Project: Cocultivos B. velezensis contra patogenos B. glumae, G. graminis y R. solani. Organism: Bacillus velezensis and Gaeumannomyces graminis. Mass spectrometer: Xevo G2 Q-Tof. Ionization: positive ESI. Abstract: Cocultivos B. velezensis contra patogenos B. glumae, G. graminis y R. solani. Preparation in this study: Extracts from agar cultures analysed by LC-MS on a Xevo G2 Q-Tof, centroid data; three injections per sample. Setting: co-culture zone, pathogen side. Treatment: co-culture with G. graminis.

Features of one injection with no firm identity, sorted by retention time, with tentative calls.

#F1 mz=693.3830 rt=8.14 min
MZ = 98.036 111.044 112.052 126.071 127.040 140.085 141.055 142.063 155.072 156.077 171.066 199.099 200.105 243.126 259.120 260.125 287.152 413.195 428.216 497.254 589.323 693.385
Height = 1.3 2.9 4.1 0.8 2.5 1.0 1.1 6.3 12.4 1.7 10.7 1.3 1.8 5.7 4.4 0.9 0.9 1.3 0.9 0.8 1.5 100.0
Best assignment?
Fragments with one fitting formula: 155.072 C8H11O3+, 127.040 C6H7O3+, 98.036 C3H4N3O+.

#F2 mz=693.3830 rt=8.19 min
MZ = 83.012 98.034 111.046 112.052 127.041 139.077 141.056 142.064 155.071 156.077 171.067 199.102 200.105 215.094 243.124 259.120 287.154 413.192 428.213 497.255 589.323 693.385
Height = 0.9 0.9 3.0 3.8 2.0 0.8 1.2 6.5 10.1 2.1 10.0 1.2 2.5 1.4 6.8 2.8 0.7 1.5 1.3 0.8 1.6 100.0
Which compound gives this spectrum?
Fragments with one fitting formula: 141.056 C7H9O3+, 111.046 C6H7O2+.

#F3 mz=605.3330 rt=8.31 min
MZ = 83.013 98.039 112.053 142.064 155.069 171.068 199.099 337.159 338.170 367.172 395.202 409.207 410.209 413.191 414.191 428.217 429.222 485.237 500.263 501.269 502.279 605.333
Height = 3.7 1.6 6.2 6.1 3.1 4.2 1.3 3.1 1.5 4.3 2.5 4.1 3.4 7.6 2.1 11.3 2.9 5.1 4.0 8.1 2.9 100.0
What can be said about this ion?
Fragments with one fitting formula: 83.013 C4H3O2+.

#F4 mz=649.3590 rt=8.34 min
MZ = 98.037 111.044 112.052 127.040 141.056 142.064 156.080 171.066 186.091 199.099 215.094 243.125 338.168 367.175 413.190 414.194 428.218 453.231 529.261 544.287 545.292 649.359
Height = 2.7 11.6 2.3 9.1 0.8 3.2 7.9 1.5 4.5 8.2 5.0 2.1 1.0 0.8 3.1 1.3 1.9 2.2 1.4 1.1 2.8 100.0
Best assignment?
Candidate ion formulas, none certain: C42H49O6+ 0.25. Fragments with one fitting formula: 141.056 C7H9O3+, 127.040 C6H7O3+.

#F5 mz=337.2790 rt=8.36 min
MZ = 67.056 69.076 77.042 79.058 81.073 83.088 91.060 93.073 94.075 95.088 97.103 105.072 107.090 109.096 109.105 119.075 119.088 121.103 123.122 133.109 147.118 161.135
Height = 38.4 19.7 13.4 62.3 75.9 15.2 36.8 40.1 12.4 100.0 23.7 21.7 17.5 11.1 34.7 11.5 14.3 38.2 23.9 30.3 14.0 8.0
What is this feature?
Fragments with one fitting formula: 121.103 C9H13+.

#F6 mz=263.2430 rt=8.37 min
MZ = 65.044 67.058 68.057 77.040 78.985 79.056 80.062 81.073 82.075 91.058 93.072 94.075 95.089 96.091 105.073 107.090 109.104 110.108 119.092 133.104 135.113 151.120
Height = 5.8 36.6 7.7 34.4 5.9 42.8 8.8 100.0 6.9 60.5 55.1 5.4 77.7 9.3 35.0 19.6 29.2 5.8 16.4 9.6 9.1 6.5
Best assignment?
Fragments with one fitting formula: 135.113 C5H15N2O2+.

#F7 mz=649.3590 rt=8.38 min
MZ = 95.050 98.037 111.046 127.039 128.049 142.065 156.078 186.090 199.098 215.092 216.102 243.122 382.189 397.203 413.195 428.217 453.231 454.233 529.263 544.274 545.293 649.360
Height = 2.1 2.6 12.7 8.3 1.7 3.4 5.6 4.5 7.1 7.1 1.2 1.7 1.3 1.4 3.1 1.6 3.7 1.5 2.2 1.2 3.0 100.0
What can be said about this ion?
Fragments with one fitting formula: 156.078 C6H10N3O2+, 95.050 C6H7O+.

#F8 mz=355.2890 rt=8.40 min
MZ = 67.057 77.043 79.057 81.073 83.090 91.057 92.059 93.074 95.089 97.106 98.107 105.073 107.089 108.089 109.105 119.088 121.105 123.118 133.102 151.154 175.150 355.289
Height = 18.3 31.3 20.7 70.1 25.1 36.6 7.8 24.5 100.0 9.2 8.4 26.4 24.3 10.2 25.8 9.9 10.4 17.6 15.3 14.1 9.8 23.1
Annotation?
Ion formula probably C21H39O4+. Some main peaks are unassigned, so the spectrum may be mixed.

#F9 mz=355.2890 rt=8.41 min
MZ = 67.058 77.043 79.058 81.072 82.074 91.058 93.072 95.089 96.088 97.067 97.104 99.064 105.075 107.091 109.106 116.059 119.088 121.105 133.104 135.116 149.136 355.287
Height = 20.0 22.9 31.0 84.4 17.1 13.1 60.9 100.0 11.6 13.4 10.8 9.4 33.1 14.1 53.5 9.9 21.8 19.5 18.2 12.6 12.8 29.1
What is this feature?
Ion formula probably C21H39O4+. A better scan would help confirm this. Some main peaks are unassigned, so the spectrum may be mixed.

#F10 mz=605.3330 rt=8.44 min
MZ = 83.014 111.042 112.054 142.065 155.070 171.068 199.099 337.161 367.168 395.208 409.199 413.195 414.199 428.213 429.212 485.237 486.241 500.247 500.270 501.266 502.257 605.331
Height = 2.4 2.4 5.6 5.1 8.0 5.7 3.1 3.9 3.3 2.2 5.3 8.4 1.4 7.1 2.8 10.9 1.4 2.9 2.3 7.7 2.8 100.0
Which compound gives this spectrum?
Fragments with one fitting formula: 171.068 C9H7N4+.

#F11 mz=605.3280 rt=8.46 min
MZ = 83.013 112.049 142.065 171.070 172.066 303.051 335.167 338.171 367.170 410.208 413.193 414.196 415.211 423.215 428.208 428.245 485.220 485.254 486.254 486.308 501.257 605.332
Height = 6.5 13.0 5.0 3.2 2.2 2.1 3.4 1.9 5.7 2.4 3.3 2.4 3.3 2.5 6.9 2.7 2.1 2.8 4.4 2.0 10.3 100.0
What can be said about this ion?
Fragments with one fitting formula: 83.013 C4H3O2+.

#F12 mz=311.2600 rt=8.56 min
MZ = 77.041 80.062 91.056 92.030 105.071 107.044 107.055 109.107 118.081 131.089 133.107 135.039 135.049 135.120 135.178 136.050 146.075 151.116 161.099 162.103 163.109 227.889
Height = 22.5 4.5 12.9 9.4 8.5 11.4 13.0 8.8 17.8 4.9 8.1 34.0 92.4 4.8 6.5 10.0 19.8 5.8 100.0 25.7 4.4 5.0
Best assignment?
Fragments with one fitting formula: 105.071 C8H9+, 91.056 C7H7+.

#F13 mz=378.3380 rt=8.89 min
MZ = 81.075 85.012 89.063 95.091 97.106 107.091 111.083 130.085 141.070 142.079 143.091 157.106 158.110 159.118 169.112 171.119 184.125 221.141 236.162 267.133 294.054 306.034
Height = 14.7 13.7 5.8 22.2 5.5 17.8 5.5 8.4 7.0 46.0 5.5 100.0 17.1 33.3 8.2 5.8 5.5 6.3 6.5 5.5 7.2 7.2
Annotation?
Fragments with one fitting formula: 159.118 C12H15+, 141.070 C11H9+.

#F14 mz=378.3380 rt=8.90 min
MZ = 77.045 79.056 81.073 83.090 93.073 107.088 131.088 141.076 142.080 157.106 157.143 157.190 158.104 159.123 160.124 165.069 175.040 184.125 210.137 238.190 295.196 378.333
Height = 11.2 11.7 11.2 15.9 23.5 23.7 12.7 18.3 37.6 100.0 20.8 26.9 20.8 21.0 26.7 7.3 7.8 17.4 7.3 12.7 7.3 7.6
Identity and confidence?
No annotation.

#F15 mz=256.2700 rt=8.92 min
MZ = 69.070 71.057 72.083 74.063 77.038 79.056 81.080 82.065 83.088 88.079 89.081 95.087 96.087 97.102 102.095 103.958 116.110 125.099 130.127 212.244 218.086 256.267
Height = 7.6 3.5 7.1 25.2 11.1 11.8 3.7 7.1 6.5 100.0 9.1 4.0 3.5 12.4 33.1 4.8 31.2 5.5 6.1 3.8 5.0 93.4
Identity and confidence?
No confident match or formula.
